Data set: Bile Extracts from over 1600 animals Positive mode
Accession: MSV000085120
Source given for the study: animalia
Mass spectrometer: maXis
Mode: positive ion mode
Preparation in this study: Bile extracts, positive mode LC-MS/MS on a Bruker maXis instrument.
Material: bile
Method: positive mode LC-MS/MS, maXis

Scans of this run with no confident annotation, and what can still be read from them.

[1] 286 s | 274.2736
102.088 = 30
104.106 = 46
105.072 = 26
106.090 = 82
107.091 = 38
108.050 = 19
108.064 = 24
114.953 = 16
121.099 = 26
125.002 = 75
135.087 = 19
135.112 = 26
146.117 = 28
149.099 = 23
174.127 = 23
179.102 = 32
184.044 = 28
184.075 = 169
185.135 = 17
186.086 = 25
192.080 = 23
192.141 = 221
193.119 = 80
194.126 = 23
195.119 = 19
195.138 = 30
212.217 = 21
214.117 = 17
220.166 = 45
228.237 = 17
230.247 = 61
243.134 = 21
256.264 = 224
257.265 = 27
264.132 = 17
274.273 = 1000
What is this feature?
Losses from the precursor: H2O to 256.264. Small ions: 104.106 C5H14NO+. No formula scored well. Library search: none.

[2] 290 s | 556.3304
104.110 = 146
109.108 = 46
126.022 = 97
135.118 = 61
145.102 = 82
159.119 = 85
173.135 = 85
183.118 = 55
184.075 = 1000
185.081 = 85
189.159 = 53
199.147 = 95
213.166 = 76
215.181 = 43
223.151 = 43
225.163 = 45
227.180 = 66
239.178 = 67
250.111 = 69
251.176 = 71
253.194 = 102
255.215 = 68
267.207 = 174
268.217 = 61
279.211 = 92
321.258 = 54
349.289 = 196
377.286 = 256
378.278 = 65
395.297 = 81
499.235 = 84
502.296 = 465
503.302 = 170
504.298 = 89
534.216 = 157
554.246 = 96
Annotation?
Losses from the precursor: 3 H2O to 502.296. Small ions: 145.102 C11H13+, 135.118 C10H15+. Formula candidates: C29H50NO7S+ 0.22. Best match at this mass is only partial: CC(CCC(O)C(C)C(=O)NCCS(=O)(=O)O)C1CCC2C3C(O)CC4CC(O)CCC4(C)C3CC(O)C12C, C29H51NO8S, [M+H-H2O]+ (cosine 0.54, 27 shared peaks).

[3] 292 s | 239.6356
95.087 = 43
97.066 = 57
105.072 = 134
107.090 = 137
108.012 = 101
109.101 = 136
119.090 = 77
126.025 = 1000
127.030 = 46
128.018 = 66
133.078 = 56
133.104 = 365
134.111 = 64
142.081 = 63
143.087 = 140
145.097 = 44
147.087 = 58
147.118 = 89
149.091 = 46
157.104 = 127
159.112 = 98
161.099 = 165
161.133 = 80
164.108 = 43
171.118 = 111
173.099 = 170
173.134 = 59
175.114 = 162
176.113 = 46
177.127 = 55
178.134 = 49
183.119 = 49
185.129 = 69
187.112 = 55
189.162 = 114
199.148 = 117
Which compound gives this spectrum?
No formula scored well. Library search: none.

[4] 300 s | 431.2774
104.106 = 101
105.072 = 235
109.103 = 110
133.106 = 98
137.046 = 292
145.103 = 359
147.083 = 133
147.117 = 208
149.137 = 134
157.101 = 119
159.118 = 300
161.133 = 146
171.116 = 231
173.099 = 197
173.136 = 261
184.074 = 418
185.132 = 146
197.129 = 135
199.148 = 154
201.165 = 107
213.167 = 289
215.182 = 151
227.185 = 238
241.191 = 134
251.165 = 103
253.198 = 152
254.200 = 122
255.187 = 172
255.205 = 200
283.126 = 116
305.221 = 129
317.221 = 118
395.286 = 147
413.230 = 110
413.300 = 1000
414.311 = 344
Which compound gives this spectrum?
Small ions: 161.133 C12H17+, 147.117 C11H15+, 104.106 C5H14NO+. No formula scored well. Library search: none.

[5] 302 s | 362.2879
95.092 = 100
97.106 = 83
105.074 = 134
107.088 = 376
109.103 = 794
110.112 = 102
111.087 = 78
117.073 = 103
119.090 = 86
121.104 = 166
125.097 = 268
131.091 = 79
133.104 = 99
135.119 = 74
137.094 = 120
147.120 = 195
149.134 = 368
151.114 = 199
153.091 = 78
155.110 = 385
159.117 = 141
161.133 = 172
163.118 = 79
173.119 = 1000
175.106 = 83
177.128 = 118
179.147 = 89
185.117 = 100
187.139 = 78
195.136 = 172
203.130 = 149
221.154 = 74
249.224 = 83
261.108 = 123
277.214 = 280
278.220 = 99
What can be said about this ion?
Ion formula probably C19H40NO5+. This scan alone may not settle the call. Some main peaks are unassigned, so the spectrum may be mixed.

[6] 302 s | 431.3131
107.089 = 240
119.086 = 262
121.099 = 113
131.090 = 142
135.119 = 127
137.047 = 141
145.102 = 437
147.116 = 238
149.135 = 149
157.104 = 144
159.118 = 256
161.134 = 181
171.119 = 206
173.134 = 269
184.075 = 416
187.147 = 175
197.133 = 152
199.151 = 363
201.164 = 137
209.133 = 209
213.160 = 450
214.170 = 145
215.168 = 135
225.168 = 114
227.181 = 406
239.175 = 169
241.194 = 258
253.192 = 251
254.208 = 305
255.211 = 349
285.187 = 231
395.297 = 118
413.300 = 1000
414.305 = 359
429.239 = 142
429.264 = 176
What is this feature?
Losses from the precursor: H2O to 413.300. Small ions: 145.102 C11H13+. No formula scored well. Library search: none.

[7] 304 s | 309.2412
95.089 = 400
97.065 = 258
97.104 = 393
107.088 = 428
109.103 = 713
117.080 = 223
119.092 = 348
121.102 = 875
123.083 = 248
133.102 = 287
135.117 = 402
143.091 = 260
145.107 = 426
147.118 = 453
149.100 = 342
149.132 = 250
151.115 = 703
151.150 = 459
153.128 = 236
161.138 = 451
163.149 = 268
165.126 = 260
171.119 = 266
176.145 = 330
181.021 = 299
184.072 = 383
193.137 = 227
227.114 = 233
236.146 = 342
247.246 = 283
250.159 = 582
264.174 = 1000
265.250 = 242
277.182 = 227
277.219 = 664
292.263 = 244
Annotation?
Losses from the precursor: CO2 to 265.250. Small ions: 163.149 C12H19+, 135.117 C10H15+, 133.102 C10H13+, 121.102 C9H13+. No formula scored well. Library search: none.

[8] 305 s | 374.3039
100.080 = 328
105.074 = 282
107.087 = 336
109.104 = 331
119.086 = 367 C9H11+
121.102 = 262 C9H13+
133.103 = 570
135.119 = 674
145.103 = 348 C11H13+
147.117 = 574 C11H15+
149.133 = 462 C11H17+
159.117 = 382 C12H15+
161.134 = 840
163.150 = 296 C12H19+
173.134 = 463 C13H17+
175.116 = 327
175.147 = 429 C13H19+
177.130 = 609
185.131 = 310 C14H17+
187.145 = 260
189.130 = 348
189.165 = 476 C14H21+
199.152 = 300
201.166 = 994
215.180 = 763 C16H23+
227.176 = 258
229.159 = 310 C16H21O+
229.194 = 292 C17H25+
239.180 = 302
243.208 = 295 C18H27+
257.191 = 359 C18H25O+
321.254 = 650 C24H33+
339.264 = 1000 C24H35O+
340.271 = 311
356.293 = 991 C24H38NO+
357.295 = 259
Annotation?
Ion formula probably C24H40NO2+. Confidence 0.70.
Ranked candidates: CC(CCC(N)=O)C1CCC2C3CC=C4CC(O)CCC4(C)C3CCC12C as [M+H]+ 0.18 | CC(CCC(N)=O)C1CCC2C3C(O)CC4CC(O)CCC4(C)C3CCC12C as [M+H-H2O]+ 0.05 | CC(CCC(N)=O)C1CCC2C3CC(O)C4CC(O)CCC4(C)C3CCC12C as [M+H-H2O]+ (in silico) 0.04 | something else 0.73

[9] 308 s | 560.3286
104.110 = 291
107.086 = 33
125.003 = 26
145.108 = 33
146.984 = 86 C4H4O4P+
159.123 = 23
176.999 = 22
184.075 = 1000
185.077 = 50
190.955 = 29
213.975 = 26
250.104 = 22
295.203 = 21
375.257 = 30
376.234 = 23
377.267 = 51 C23H37O4+
379.278 = 25
380.297 = 21
457.199 = 25
498.231 = 30
499.238 = 74
501.260 = 196 C25H42O8P+
502.254 = 60 C24H41NO8P+
503.266 = 56
504.275 = 39
504.317 = 32
505.285 = 26
542.265 = 23
554.225 = 24
560.327 = 47
Best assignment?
A weak lead: PC 20:3, C28H50NO8P, [M+H]+. Confidence 0.69.

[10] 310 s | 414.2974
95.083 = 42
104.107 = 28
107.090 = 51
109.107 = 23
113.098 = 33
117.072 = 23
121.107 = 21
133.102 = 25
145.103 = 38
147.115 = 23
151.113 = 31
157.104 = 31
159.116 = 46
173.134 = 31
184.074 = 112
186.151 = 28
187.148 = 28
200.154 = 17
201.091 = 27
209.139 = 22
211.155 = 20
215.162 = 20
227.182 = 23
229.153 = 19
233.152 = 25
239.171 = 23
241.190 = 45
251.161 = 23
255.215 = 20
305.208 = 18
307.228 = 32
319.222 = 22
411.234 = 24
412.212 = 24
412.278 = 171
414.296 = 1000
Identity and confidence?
Small ions: 151.113 C10H15O+, 133.102 C10H13+, 113.098 C7H13O+, 104.107 C5H14NO+. No formula scored well. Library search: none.

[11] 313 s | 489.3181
104.109 = 39
124.996 = 20
159.122 = 24
184.074 = 208
195.113 = 21
413.301 = 44
415.314 = 44 C25H44NaO3+
425.302 = 46 C26H42NaO3+
427.316 = 655 C26H44NaO3+
428.270 = 24
428.321 = 189
429.329 = 30
443.319 = 113
444.315 = 23
445.256 = 21
445.316 = 132
446.330 = 38
453.292 = 53
471.155 = 25
471.306 = 1000 C27H44NaO5+
472.306 = 282
473.322 = 25
487.303 = 59
489.316 = 917 C27H46NaO6+ (precursor)
What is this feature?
C27H46NaO6+; most likely C27H46O6 as [M+Na]+. No structure assigned. Class: Steroids and steroid derivatives. Confidence 0.94.
Ranked candidates for C27H46O6 [M+Na]+: CC(CCC(O)C(C)C(=O)O)C1CCC2C3C(O)CC4CC(O)CCC4(C)C3CC(O)C12C 0.07 | CC(CCCC(C)(O)C(=O)O)C1CCC2C3C(O)CC4CC(O)CCC4(C)C3CC(O)C12C 0.05 | something else 0.88

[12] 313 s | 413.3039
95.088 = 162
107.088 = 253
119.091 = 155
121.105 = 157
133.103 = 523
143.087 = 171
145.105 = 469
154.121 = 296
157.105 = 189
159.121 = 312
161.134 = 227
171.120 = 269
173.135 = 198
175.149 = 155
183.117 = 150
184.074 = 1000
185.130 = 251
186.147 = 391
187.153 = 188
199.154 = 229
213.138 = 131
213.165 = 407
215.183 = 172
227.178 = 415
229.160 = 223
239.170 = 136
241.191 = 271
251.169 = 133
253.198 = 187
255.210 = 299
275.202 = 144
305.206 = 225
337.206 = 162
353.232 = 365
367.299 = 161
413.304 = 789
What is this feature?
Losses from the precursor: CH2O2 to 367.299. No formula scored well. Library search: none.

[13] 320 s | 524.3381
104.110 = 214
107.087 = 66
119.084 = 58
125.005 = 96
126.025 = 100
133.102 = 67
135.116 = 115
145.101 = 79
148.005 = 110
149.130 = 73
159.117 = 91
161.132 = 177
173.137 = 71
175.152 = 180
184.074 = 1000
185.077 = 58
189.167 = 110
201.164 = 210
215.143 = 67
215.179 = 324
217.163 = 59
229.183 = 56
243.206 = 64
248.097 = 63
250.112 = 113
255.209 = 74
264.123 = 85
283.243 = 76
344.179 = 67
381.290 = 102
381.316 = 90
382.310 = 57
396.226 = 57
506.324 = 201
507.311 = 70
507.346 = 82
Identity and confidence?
Losses from the precursor: H2O to 506.324. Formula candidates: C29H50NO5S+ 0.54. The first would be C29H49NO5S as [M+H]+. Under C29H50NO5S+: fragments: 507.311 C29H47O5S+, 506.324 C29H48NO4S+, 264.123 C14H18NO4+, 255.209 C19H27+, 250.112 C10H20NO4S+, 217.163 C12H25OS+, 215.179 C16H23+, 215.143 C15H19O+, 201.164 C15H21+, 189.167 C11H25S+, 175.152 C10H23S+, 173.137 C10H21S+, 161.132 C12H17+, 159.117 C12H15+, 148.005 C4H6NO3S+, 145.101 C11H13+, 135.116 C10H15+, 133.102 C10H13+, 125.005 C6H5OS+, 119.084 C9H11+. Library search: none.

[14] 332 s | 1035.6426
104.110 = 385
105.102 = 56 C4H13N2O+
184.075 = 1000
258.114 = 40
296.125 = 39
337.247 = 47
437.187 = 38
476.308 = 42
481.211 = 67
482.231 = 54
494.255 = 51
494.321 = 215
495.329 = 35
500.295 = 45
505.300 = 39
516.229 = 58
516.299 = 156
517.310 = 48
518.246 = 130
518.325 = 772
519.227 = 43
519.332 = 248
520.298 = 39
520.329 = 90
540.307 = 220
541.273 = 60
541.312 = 90
542.299 = 78
542.328 = 82
552.338 = 40
555.342 = 36
572.349 = 101 C26H56NO8P2+
652.257 = 55
834.852 = 37
1033.554 = 59
1035.628 = 131 C52H97N2O14P2+ (precursor)
Annotation?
A weak lead: LPC 18:3, C26H48NO7P, [2M+H]+. Another ion of the same compound would help confirm this. Confidence 0.54.

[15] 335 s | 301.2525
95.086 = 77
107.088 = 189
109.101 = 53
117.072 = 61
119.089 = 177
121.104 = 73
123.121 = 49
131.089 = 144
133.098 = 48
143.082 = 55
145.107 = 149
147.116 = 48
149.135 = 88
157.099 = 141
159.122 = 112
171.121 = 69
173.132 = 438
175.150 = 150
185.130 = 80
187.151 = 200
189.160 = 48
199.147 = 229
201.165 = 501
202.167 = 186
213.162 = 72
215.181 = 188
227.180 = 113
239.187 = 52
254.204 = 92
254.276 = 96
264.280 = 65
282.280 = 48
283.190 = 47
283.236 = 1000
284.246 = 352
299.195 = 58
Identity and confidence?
The ion is C21H33O+. This scan alone may not settle the call. Some main peaks are unassigned, so the spectrum may be mixed.
